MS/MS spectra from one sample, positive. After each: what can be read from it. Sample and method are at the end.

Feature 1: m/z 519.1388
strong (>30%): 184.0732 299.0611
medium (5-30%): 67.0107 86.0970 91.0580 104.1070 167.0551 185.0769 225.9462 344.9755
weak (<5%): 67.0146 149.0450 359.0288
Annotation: Likely metal adduct ion. RT = 17.8 min

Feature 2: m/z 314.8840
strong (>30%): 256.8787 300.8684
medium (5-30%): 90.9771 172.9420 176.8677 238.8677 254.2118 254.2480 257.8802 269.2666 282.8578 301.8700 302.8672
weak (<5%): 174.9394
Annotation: Likely inorganic or metal-containing ion. RT = 18.7 min

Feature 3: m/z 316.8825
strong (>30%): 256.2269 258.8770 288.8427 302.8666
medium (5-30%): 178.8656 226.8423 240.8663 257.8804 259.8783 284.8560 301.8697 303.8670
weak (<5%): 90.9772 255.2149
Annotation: Likely inorganic or metal-containing ion. RT = 18.8 min

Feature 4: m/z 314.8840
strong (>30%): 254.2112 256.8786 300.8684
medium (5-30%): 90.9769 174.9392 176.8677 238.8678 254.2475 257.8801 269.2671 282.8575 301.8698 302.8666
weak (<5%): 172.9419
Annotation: Likely inorganic or metal-containing ion. RT = 19.1 min

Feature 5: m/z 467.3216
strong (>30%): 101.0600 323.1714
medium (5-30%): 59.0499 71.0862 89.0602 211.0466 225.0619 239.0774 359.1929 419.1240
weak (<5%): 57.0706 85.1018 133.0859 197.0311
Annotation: C23H47O9+; most likely C23H46O9 as [M+H]+. No structure assigned. RT = 19.2 min.
Structure candidates for C23H46O9 [M+H]+, most likely first: CC(=O)OC(C)COC(C)COC(C)COC(C)COC(C)COC(C)COC(C)CO (in silico) (0.10); CC(=O)OCC(C)OCC(C)OCC(C)OCC(C)OCC(C)OCC(C)OCC(C)O (in silico) (0.04); not listed (0.86)
Peak formulas, by exact mass: m/z 59.0499 C3H7O+; m/z 71.0862 C5H11+; m/z 89.0602 C4H9O2+; m/z 101.0600 C5H9O2+; m/z 225.0619 C7H13O8+; m/z 239.0774 C8H15O8+; m/z 323.1714 C14H27O8+

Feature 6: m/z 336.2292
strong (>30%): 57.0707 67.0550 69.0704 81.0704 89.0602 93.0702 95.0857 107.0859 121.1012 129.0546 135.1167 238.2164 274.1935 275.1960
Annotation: By mass alone: 135.1167 C10H15+, 129.0546 C6H9O3+, 121.1012 C9H13+, 107.0859 C8H11+, 95.0857 C7H11+, 93.0702 C7H9+, 89.0602 C4H9O2+, 81.0704 C6H9+, 69.0704 C5H9+. Formula: undetermined. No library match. RT = 19.6 min

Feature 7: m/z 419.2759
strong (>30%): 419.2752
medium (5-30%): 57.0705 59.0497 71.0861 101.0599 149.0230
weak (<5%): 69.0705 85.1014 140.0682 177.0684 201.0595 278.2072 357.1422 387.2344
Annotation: By mass alone: 101.0599 C5H9O2+, 85.1014 C6H13+, 71.0861 C5H11+, 69.0705 C5H9+, 59.0497 C3H7O+, 57.0705 C4H9+. Formula: undetermined. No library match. RT = 20.0 min

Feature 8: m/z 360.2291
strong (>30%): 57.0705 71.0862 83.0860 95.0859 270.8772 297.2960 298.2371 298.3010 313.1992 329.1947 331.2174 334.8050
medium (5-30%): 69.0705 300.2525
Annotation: By mass alone: 95.0859 C7H11+, 83.0860 C6H11+, 71.0862 C5H11+, 69.0705 C5H9+, 57.0705 C4H9+. Formula: undetermined. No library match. RT = 20.0 min

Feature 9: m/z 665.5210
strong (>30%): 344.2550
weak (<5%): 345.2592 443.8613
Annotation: Tentative composition C40H70N2NaO4+. Another ion of the same compound would help confirm this. RT = 20.0 min

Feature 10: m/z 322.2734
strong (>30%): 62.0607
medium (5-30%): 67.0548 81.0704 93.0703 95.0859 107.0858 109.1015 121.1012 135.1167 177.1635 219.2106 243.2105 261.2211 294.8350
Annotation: A weak lead: NAE 18:3, C20H35NO2, [M+H]+. RT = 20.0 min.
Peak formulas, by exact mass: m/z 62.0607 C2H8NO+; m/z 67.0548 C5H7+; m/z 81.0704 C6H9+; m/z 93.0703 C7H9+; m/z 95.0859 C7H11+; m/z 107.0858 C8H11+; m/z 109.1015 C8H13+; m/z 121.1012 C9H13+; m/z 135.1167 C10H15+; m/z 177.1635 C13H21+; m/z 219.2106 C16H27+; m/z 243.2105 C18H27+ (loss of C2H9NO2); m/z 261.2211 C18H29O+ (loss of C2H7NO)

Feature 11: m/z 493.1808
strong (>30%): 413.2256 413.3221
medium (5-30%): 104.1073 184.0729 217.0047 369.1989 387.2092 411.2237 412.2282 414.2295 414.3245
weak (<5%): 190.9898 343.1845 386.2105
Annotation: Losses from the precursor: SO3 to 413.2256. By mass alone: 104.1073 C5H14NO+. Formula: undetermined. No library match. RT = 20.3 min

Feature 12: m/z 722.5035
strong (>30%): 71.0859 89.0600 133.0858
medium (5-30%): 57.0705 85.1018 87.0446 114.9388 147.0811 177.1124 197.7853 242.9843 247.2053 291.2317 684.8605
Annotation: Tentatively CCCCCCCCCc1ccc(OCCOCCOCCOCCOCCOCCOCCOCCOCCOCCOCCO)cc1 or a related isomer (C37H68O12, [M+NH4]+). RT = 20.6 min.
Structure candidates for C37H68O12 [M+NH4]+, most likely first: CCCCCCCCCc1ccc(OCCOCCOCCOCCOCCOCCOCCOCCOCCOCCOCCO)cc1 (0.37); CCCCCCC(C)(C)c1ccc(OCCOCCOCCOCCOCCOCCOCCOCCOCCOCCOCCO)cc1 (0.11); CCC(C)CCC(CC)c1ccc(OCCOCCOCCOCCOCCOCCOCCOCCOCCOCCOCCO)cc1 (0.06); not listed (0.46)
Peak formulas, by exact mass: m/z 57.0705 C4H9+; m/z 71.0859 C5H11+; m/z 85.1018 C6H13+; m/z 87.0446 C4H7O2+; m/z 89.0600 C4H9O2+; m/z 133.0858 C6H13O3+; m/z 147.0811 C10H11O+; m/z 177.1124 C8H17O4+; m/z 247.2053 C17H27O+; m/z 291.2317 C19H31O2+

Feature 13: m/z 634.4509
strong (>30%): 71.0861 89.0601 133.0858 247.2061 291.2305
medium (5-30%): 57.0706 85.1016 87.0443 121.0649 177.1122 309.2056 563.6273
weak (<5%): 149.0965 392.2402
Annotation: [M+NH4]+ of C33H60O10; best candidate, uncertain: Nonoxynol-9, CCCCCCCCCc1ccc(OCCOCCOCCOCCOCCOCCOCCOCCOCCO)cc1. RT = 20.6 min.
Structure candidates for C33H60O10 [M+NH4]+, most likely first: Nonoxynol-9, CCCCCCCCCc1ccc(OCCOCCOCCOCCOCCOCCOCCOCCOCCO)cc1 (0.53); CCCCCCC(C)(C)c1ccc(OCCOCCOCCOCCOCCOCCOCCOCCOCCO)cc1 (0.08); CCC(C)CC(C)(CC)c1ccc(OCCOCCOCCOCCOCCOCCOCCOCCOCCO)cc1 (0.06); CCC(C)CCC(CC)c1ccc(OCCOCCOCCOCCOCCOCCOCCOCCOCCO)cc1 (0.06); not listed (0.27)
Peak formulas, by exact mass: m/z 57.0706 C4H9+; m/z 71.0861 C5H11+; m/z 85.1016 C6H13+; m/z 87.0443 C4H7O2+; m/z 89.0601 C4H9O2+; m/z 121.0649 C8H9O+; m/z 133.0858 C6H13O3+; m/z 149.0965 C10H13O+; m/z 177.1122 C8H17O4+; m/z 247.2061 C17H27O+

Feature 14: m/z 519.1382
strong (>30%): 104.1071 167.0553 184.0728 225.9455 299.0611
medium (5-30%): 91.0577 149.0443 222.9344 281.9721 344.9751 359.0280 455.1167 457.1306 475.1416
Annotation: Likely siloxane background ion. RT = 20.8 min

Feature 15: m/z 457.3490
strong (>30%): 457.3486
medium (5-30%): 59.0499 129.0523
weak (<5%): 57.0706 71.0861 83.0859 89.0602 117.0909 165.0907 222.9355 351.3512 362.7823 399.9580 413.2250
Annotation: By mass alone: 117.0909 C6H13O2+, 89.0602 C4H9O2+, 83.0859 C6H11+, 71.0861 C5H11+, 59.0499 C3H7O+, 57.0706 C4H9+. Formula: undetermined. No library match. RT = 21.0 min

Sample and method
Organism or sample type: Bathymodiolus gladius
Instrument: Q Exactive
Preparation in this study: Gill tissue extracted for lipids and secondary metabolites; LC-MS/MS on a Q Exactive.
Material: gill tissue
Project: Bathymodiolus comp
Keywords: metabolomics
